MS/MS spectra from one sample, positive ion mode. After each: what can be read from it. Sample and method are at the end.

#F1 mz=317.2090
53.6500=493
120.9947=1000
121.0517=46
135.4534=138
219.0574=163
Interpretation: The ion is C18H30NaO3+. Another ion of the same compound would help confirm this. Much of the strong signal is not assigned to this ion. RT 462 s.

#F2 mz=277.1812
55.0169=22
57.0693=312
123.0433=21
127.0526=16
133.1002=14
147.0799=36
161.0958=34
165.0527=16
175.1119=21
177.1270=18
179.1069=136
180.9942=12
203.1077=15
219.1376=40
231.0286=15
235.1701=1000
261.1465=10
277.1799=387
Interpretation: Tentatively (2,6-ditert-butyl-4-formylphenyl) acetate, CC(=O)Oc1c(C(C)(C)C)cc(C=O)cc1C(C)(C)C or a related isomer (C17H24O3, [M+H]+). RT 468 s.
Ranked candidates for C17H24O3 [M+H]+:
  (2,6-ditert-butyl-4-formylphenyl) acetate, CC(=O)Oc1c(C(C)(C)C)cc(C=O)cc1C(C)(C)C (0.38)
  (2,4-ditert-butyl-6-formylphenyl) acetate, CC(=O)Oc1c(C=O)cc(C(C)(C)C)cc1C(C)(C)C (0.05)
  (3,6-ditert-butyl-2-formylphenyl) acetate, CC(=O)Oc1c(C(C)(C)C)ccc(C(C)(C)C)c1C=O (0.03)
  CC(=O)OC=C1C=C(C(C)(C)C)C(=O)C(C(C)(C)C)=C1 (0.03)
  other (0.51)
Fragment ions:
  277.1799 precursor
  235.1701 C15H23O2+
  219.1376 C14H19O2+
  179.1069 C11H15O2+
  57.0693 C4H9+

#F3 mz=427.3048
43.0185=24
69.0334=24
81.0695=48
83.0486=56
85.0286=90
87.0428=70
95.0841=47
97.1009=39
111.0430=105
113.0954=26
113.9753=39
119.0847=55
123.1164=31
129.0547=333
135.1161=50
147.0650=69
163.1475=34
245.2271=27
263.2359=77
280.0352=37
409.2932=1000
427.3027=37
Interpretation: C24H43O6+; most likely C24H42O6 as [M+H]+. No structure assigned. Class: Fatty Acyls. RT 458 s.
Ranked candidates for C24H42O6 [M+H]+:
  CCCCCC=CCC=CCCCCCCCC(=O)OCC(O)C1OCC(O)C1O (0.33)
  CCCCCCC(O)CC=CCCCCCCCC(=O)OC1COC2C(O)COC12 (0.08)
  CCCCCC=CCC=CCCCCCCCC(=O)OC(CO)C1OCC(O)C1O (0.05)
  other (0.54)
Fragment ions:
  427.3027 precursor
  409.2932 C24H41O5+
  263.2359 C18H31O+
  147.0650 C6H11O4+
  135.1161 C10H15+
  129.0547 C6H9O3+
  119.0847 C9H11+
  111.0430 C6H7O2+
  95.0841 C7H11+
  87.0428 C4H7O2+
  85.0286 C4H5O2+
  83.0486 C5H7O+
  81.0695 C6H9+

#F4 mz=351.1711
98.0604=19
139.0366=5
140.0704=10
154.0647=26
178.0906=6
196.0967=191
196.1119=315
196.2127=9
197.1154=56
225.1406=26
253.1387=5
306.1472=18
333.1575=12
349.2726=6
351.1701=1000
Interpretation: C21H23N2O3+; most likely C21H22N2O3 as [M+H]+. No structure assigned. RT 465 s.
Fragment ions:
  351.1701 precursor
  306.1472 C20H20NO2+
  196.1119 C14H14N+
  196.0967 C10H14NO3+
  154.0647 C11H8N+
  98.0604 C5H8NO+

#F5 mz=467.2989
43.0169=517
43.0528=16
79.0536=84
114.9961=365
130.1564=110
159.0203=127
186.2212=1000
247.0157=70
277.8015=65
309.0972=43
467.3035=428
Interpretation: The ion is C24H44NaO7+. Another ion of the same compound would help confirm this. Much of the strong signal is not assigned to this ion. RT 459 s.

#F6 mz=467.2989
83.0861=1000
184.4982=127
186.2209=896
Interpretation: The ion is C24H44NaO7+. Another ion of the same compound would help confirm this. Much of the strong signal is not assigned to this ion. RT 457 s.

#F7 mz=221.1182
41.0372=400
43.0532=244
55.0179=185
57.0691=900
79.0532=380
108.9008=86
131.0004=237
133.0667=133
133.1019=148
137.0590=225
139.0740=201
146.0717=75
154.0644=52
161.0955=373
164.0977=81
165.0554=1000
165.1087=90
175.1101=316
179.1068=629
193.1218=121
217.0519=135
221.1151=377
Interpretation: C13H17O3+; most likely C13H16O3 as [M+H]+. No structure assigned. RT 464 s.
Fragment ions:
  221.1151 precursor
  193.1218 C12H17O2+
  179.1068 C11H15O2+
  175.1101 C12H15O+
  161.0955 C11H13O+
  139.0740 C8H11O2+
  137.0590 C8H9O2+
  79.0532 C6H7+
  57.0691 C4H9+
  55.0179 C3H3O+
  43.0532 C3H7+
  41.0372 C3H5+

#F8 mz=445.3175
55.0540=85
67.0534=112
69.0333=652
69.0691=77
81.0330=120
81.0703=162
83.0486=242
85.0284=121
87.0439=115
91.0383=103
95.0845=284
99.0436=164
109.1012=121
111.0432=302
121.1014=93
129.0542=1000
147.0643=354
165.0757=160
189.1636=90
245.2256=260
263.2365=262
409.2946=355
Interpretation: Tentatively the lipid FA 18:2 ester of mannitol (C24H44O7, [M+H]+). RT 459 s.
Fragment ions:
  409.2946 C24H41O5+
  263.2365 C18H31O+
  189.1636 C14H21+
  165.0757 C6H13O5+
  147.0643 C6H11O4+
  129.0542 C6H9O3+
  121.1014 C9H13+
  111.0432 C6H7O2+
  109.1012 C8H13+
  99.0436 C5H7O2+
  95.0845 C7H11+
  91.0383 C3H7O3+
  87.0439 C4H7O2+
  85.0284 C4H5O2+
  83.0486 C5H7O+
  81.0703 C6H9+
  81.0330 C5H5O+
  69.0691 C5H9+
  69.0333 C4H5O+
  67.0534 C5H7+
  55.0540 C4H7+

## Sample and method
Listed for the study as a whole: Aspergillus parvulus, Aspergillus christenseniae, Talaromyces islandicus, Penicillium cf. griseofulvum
MS platform: 6545 Q-TOF LC/MS
Project: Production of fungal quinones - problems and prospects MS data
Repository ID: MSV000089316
